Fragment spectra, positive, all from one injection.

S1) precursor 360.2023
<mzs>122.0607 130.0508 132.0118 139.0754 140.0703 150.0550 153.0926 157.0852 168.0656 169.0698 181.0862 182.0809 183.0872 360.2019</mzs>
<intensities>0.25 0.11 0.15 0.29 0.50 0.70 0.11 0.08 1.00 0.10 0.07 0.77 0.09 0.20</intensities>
<annotation>"C7H8NO+" "C5H8NO3+" "" "C8H11O2+" "C7H10NO2+" "C8H8NO2+" "" "C8H13O3+" "C8H10NO3+" "" "C10H13O3+" "C9H12NO3+" "" "C17H30NO7+ precursor"</annotation>
Interpretation: Ion C17H30NO7+, likely [M+H]+ of C17H29NO7; structure open. A better scan would help confirm this. Estimated probability 0.71. Eluted at 167 s.

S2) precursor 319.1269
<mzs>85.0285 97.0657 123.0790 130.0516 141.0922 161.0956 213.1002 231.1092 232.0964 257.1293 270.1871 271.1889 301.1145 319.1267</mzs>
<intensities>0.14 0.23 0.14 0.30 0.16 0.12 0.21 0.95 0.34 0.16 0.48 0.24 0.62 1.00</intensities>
<annotation>"C4H5O2+" "C6H9O+" "C6H12NaO+" "C8H6N2+•" "" "C11H13O+" "C11H14N2NaO+" "" "C13H14NO3+" "" "" "" "" "C14H20N2NaO5+ precursor"</annotation>
Interpretation: Ion formula probably C14H20N2NaO5+. Estimated probability 0.83. Eluted at 168 s.

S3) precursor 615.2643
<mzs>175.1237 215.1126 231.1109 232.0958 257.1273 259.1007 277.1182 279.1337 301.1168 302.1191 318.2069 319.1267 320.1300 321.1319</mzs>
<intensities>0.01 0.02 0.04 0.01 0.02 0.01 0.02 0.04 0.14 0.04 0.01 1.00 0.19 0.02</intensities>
<annotation>"" "" "" "" "" "" "" "" "C14H18N2NaO4+" "" "" "C14H20N2NaO5+" "" ""</annotation>
Interpretation: Ion formula probably C28H40N4NaO10+. Another ion of the same compound would help confirm this. Estimated probability 0.74. Eluted at 168 s.

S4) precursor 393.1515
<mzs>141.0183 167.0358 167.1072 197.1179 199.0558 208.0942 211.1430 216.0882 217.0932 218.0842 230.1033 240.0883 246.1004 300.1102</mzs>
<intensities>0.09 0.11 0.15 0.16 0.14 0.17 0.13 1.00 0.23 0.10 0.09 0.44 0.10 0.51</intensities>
<annotation>"C6H5O4+" "" "C10H15O2+" "C11H17O3+" "" "" "C9H17N5O+•" "C10H10N5O+" "" "" "" "C12H10N5O+" "" "C14H14N5O3+"</annotation>
Interpretation: Ion formula probably C16H21N6O6+. Estimated probability 0.55. Eluted at 169 s.
Structure candidates for C16H20N6O6 [M+H]+, most likely first: COC(=O)NC(C(=O)OC)C(O)Cc1c(C)nc2n(C)c3nc[nH]c3c(=O)n12: 33%; other: 67%

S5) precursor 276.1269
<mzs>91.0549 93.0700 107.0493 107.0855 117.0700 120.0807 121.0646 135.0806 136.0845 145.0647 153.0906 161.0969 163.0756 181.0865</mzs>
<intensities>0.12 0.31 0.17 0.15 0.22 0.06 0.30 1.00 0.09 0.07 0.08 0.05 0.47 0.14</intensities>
<annotation>"C7H7+" "C7H9+" "C7H7O+" "C8H11+" "C9H9+" "" "C8H9O+" "C9H11O+" "" "C10H9O+" "C9H13O2+" "C11H13O+" "C10H11O2+" "C10H13O3+"</annotation>
Interpretation: Ion formula probably C12H22NO4S+. Estimated probability 0.66. Eluted at 170 s.

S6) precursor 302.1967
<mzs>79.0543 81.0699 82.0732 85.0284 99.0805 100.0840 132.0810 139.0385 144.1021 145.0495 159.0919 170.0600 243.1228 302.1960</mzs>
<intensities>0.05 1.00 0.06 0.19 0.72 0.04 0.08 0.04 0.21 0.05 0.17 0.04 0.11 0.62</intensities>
<annotation>"C6H7+" "C6H9+" "" "C4H5O2+" "C6H11O+" "" "C9H10N+" "" "C7H14NO2+" "C6H9O4+" "" "" "C12H19O5+" "C15H28NO5+ precursor"</annotation>
Interpretation: Ion C15H28NO5+, likely [M+H]+ of C15H27NO5; structure open. Estimated probability 0.72. Eluted at 171 s.

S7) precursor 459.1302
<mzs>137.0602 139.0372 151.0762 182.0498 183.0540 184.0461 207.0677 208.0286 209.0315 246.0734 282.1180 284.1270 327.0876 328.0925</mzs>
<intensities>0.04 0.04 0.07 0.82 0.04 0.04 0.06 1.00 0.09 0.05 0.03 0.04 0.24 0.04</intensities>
<annotation>"" "" "" "C6H8N5S+" "" "" "" "C7H6N5OS+" "" "" "" "" "C11H15N6O4S+" ""</annotation>
Interpretation: Likely CSc1nc(NC(=O)NC(C(=O)O)C(C)O)c2ncn(C3OC(CO)C(O)C3O)c2n1 (C16H22N6O8S, [M+H]+). Likely class: Purine nucleosides. Estimated probability 0.71. Eluted at 171 s.
Structure candidates for C16H22N6O8S [M+H]+, most likely first: CSc1nc(NC(=O)NC(C(=O)O)C(C)O)c2ncn(C3OC(CO)C(O)C3O)c2n1: 71%; other: 29%

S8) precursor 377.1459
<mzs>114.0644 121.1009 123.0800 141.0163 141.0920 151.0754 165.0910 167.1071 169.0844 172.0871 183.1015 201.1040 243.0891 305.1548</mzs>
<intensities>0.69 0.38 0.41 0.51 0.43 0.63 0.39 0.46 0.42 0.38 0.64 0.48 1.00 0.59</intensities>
<annotation>"" "C9H13+" "C8H11O+" "C4H3N3O3+•" "C8H13O2+" "C9H11O2+" "C10H13O2+" "C10H15O2+" "C7H11N3O2+•" "C10H10N3+" "C10H15O3+" "" "C14H13NO3+•" ""</annotation>
Interpretation: [M+H]+ of C17H20N4O6; best candidate, uncertain: Riboflavin, Cc1cc2nc3c(=O)[nH]c(=O)nc-3n(CC(O)C(O)C(O)CO)c2cc1C. Likely class: Pteridines and derivatives. Estimated probability 0.58. Eluted at 172 s.
Structure candidates for C17H20N4O6 [M+H]+, most likely first: Riboflavin, Cc1cc2nc3c(=O)[nH]c(=O)nc-3n(CC(O)C(O)C(O)CO)c2cc1C: 58%; other: 42%

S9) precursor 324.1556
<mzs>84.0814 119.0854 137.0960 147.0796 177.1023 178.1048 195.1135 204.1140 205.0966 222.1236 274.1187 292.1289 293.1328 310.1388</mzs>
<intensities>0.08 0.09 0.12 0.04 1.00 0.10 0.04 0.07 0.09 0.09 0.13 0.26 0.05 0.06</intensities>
<annotation>"C5H10N+" "C9H11+" "C9H13O+" "C10H11O+" "C10H13N2O+" "" "" "C11H14N3O+" "C11H13N2O2+" "C11H16N3O2+" "C14H16N3O3+" "C14H18N3O4+" "" "C14H20N3O5+"</annotation>
Interpretation: Ion formula probably C15H22N3O5+. A better scan would help confirm this. Estimated probability 0.79. Eluted at 175 s.

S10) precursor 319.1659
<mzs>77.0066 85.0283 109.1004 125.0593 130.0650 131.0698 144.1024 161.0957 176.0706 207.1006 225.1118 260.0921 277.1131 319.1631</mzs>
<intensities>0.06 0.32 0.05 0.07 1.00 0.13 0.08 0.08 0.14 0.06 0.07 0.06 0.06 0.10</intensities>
<annotation>"" "C4H5O2+" "C8H13+" "C7H9O2+" "C9H8N+" "" "C7H14NO2+" "C11H13O+" "C10H10NO2+" "C12H15O3+" "C12H17O4+" "C14H14NO4+" "" "C17H23N2O4+ precursor"</annotation>
Interpretation: [M+H]+ of C17H22N2O4; best candidate, uncertain: C[N+](C)(C)CC(CC(=O)[O-])OC(=O)Cc1c[nH]c2ccccc12. Estimated probability 0.58. Eluted at 178 s.
Structure candidates for C17H22N2O4 [M+H]+, most likely first: C[N+](C)(C)CC(CC(=O)[O-])OC(=O)Cc1c[nH]c2ccccc12: 58%; other: 42%

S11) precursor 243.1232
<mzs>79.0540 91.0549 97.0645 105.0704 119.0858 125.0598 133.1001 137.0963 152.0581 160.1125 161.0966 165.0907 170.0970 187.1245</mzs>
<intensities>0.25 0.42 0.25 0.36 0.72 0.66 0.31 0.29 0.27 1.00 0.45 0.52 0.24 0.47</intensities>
<annotation>"C6H7+" "C7H7+" "C6H9O+" "C8H9+" "C9H11+" "C7H9O2+" "" "C9H13O+" "" "" "C11H13O+" "C10H13O2+" "" ""</annotation>
Interpretation: Ion C12H19O5+, likely [M+H]+ of C12H18O5; structure open. Estimated probability 0.90. Eluted at 178 s.

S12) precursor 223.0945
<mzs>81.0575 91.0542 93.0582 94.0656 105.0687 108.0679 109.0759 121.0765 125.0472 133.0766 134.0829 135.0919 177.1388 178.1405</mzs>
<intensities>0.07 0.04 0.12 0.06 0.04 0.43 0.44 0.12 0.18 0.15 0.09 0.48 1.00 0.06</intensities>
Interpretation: By mass alone: 133.0766 C8H9N2+, 121.0765 C7H9N2+, 94.0656 C6H8N+. Formula: undetermined. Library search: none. Eluted at 179 s.

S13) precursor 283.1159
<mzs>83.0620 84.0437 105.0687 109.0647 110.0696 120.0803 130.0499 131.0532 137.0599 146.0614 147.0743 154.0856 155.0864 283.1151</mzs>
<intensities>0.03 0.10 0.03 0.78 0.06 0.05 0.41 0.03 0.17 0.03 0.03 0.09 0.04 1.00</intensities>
<annotation>"" "" "" "C7H9O+" "" "" "" "" "C8H9O2+" "" "" "" "" "C12H20NaO6+ precursor"</annotation>
Interpretation: Ion C12H20NaO6+, likely [M+Na]+ of C12H20O6; structure open. Another ion of the same compound would help confirm this. Estimated probability 0.90. Eluted at 179 s.

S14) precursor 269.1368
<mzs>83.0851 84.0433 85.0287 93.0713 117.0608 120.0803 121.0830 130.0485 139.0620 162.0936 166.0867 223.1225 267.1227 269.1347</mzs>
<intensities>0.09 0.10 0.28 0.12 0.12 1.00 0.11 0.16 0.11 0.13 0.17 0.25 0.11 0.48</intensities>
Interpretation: By mass alone: 120.0803 C8H10N+, 85.0287 C4H5O2+, 83.0851 C6H11+. Formula: undetermined. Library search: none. Eluted at 181 s.

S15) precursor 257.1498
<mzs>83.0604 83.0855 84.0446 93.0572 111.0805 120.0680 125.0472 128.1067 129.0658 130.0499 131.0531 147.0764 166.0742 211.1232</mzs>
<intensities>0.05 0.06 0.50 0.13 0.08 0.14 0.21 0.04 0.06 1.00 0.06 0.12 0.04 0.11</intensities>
<annotation>"C4H7N2+" "C6H11+" "C4H6NO+" "C6H7N+•" "C7H11O+" "C7H8N2+•" "C6H7NO2+•" "C7H14NO+" "C5H9N2O2+" "C5H8NO3+" "" "C5H11N2O3+" "" ""</annotation>
Interpretation: Ion formula probably C12H21N2O4+. Estimated probability 0.60. Eluted at 182 s.
Structure candidates for C12H20N2O4 [M+H]+, most likely first: 5-amino-2-(hept-2-enoylamino)-5-oxopentanoic acid, CCCCC=CC(=O)NC(CCC(N)=O)C(=O)O (in silico): 11%; N(2)-[(2E)-3-methylhex-2-enoyl]-glutamine, CCCC(C)=CC(=O)NC(CCC(N)=O)C(=O)O: 4%; other: 85%

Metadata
Sample origin: Homo sapiens
Acquired on: maXis
Preparation in this study: Swabs extracted in 90% ethanol; samples injected in 50% MeOH with 1 uM sulfadimethoxine; C18 reversed-phase UHPLC on a Bruker maXis Impact, positive mode MS/MS.
Run details: clinical group: pregnant; treatment: after probiotic supplement; material: urine; method: C18 RP-UHPLC, positive, Bruker maXis Impact
Title: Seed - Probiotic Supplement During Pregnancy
